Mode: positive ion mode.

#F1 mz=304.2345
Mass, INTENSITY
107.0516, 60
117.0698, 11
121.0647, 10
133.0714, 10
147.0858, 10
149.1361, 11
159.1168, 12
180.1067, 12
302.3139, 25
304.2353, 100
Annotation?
Unassigned. Eluted at 488 s.

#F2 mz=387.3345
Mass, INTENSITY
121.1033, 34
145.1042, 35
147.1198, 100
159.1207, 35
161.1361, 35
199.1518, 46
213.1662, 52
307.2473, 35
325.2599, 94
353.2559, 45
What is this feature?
Tentative composition C25H43N2O+. Much of the strong signal is not assigned to this ion. Eluted at 486 s.

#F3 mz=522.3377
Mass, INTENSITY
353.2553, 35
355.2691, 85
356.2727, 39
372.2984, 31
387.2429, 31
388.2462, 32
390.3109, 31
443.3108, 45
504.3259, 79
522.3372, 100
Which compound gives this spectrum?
Neutral losses: H2O to 504.3259. Eluted at 487 s.

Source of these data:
Listed for the study as a whole: Homo sapiens, Rattus norvegicus
Acquired on: maXis
Preparation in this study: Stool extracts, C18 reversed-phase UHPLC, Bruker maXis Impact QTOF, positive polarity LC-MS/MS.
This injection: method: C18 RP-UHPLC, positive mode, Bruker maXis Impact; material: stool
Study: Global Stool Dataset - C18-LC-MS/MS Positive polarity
